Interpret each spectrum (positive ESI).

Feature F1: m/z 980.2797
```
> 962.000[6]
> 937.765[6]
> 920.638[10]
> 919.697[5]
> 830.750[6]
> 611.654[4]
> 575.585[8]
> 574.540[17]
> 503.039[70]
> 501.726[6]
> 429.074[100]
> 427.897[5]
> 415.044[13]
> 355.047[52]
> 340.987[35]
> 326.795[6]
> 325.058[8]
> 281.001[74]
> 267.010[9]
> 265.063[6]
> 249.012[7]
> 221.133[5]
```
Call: Likely siloxane background ion. A better scan would help confirm this. RT = 25.0 min

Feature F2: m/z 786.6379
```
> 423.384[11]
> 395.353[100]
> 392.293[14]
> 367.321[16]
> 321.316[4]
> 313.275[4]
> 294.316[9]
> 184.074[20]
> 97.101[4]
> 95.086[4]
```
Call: Peaks explained: 395.353 C25H47O3+, 367.321 C23H43O3+, 184.074 C5H15NO4P+. Tentatively the lipid PE O-40:2 (C45H88NO7P, [M+H]+). RT = 24.9 min

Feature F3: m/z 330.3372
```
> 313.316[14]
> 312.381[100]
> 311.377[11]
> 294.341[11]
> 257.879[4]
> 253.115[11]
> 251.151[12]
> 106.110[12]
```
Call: Best ion formula, uncertain: C20H44NO2+. Some main peaks are unassigned, so the spectrum may be mixed. RT = 25.2 min

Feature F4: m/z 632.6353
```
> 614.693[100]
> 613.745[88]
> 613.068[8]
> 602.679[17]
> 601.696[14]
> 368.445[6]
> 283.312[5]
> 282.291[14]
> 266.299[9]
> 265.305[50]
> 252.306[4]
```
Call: Best ion formula, uncertain: C42H82NO2+. A better scan would help confirm this. Some main peaks are unassigned, so the spectrum may be mixed. RT = 24.6 min

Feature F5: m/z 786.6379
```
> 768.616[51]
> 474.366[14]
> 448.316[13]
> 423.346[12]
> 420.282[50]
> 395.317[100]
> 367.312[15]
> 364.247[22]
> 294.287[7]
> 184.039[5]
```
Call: Best ion formula, uncertain: C45H89NO7P+. A better scan would help confirm this. RT = 24.9 min

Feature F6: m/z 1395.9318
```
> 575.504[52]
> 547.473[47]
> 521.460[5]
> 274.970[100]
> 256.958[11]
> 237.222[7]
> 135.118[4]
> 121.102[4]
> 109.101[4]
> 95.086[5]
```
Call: Fragments: 274.970 C3H10NaO9P2+, 237.222 C16H29O+, 95.086 C7H11+. Ion C75H138NaO17P2+, likely [M+Na]+ of C75H138O17P2; structure open. RT = 24.7 min

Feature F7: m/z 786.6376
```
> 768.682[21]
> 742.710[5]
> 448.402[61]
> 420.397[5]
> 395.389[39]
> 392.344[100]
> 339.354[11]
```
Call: Tentatively the lipid PE O-40:2 (C45H88NO7P, [M+H]+). A better scan would help confirm this. RT = 25.0 min

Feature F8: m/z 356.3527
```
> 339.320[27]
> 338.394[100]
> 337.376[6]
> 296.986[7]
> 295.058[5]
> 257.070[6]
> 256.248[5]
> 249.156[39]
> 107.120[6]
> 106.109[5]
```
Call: Ion formula C22H46NO2+; adduct and structure open. Some main peaks are unassigned, so the spectrum may be mixed. RT = 24.6 min

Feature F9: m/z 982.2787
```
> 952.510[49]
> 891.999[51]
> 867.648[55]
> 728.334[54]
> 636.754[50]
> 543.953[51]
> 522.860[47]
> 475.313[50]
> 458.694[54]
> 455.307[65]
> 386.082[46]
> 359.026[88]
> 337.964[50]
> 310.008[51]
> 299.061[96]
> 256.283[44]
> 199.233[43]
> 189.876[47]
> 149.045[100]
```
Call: Likely siloxane background ion. A better scan would help confirm this. RT = 25.0 min

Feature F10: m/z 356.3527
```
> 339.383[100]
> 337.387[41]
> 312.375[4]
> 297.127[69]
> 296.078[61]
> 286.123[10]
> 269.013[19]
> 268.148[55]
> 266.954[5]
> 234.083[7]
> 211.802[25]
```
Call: Best ion formula, uncertain: C22H46NO2+. Some main peaks are unassigned, so the spectrum may be mixed. RT = 24.8 min

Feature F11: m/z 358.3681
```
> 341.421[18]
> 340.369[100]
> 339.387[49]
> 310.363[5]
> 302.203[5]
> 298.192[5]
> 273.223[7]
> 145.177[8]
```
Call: Best ion formula, uncertain: C22H48NO2+. Some main peaks are unassigned, so the spectrum may be mixed. RT = 25.0 min

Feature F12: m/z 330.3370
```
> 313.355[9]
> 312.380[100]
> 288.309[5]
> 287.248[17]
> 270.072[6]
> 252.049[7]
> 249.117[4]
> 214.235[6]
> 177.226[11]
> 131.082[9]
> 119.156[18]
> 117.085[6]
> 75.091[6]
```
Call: Best ion formula, uncertain: C20H44NO2+. Some main peaks are unassigned, so the spectrum may be mixed. RT = 24.9 min

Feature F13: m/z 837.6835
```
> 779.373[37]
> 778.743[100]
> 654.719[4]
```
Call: Best ion formula, uncertain: C47H95N2NaO6P+. A better scan would help confirm this. Some main peaks are unassigned, so the spectrum may be mixed. RT = 24.5 min

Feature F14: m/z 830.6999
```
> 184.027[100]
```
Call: Best ion formula, uncertain: C48H97NO7P+. A better scan would help confirm this. RT = 25.0 min

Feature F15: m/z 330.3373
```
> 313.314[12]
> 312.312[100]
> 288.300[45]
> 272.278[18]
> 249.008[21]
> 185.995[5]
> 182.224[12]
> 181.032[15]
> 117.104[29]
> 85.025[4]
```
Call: Best ion formula, uncertain: C20H44NO2+. Some main peaks are unassigned, so the spectrum may be mixed. RT = 24.7 min

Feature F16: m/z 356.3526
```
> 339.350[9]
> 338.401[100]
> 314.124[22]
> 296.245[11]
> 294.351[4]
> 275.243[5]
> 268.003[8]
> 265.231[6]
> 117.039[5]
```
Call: Ion formula C22H46NO2+; adduct and structure open. Some main peaks are unassigned, so the spectrum may be mixed. RT = 25.1 min

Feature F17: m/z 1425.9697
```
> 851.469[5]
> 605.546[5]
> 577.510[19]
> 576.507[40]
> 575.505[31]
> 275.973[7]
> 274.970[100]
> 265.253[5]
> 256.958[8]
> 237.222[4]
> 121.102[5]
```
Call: Best ion formula, uncertain: C77H142NaO17P2+. The selected precursor is its M+2 isotope peak. RT = 25.1 min

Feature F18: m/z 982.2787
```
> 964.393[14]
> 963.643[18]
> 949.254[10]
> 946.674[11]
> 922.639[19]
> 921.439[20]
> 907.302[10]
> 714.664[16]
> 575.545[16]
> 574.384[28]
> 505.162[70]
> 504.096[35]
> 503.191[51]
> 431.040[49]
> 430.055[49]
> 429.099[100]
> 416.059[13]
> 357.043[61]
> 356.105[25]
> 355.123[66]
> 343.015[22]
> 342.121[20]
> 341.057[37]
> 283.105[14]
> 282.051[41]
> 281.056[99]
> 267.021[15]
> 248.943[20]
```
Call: Likely siloxane background ion. A better scan would help confirm this. RT = 25.0 min

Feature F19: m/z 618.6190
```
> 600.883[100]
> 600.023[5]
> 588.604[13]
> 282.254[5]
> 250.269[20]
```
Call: Best ion formula, uncertain: C41H80NO2+. A better scan would help confirm this. Some main peaks are unassigned, so the spectrum may be mixed. RT = 25.1 min

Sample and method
Organism or sample type: Homo sapiens
Instrument: LTQ Orbitrap Velos
Strain: HEK293T
Treatment: empty vector control (PLVX)
Time: 48 h
Material: cells
Project: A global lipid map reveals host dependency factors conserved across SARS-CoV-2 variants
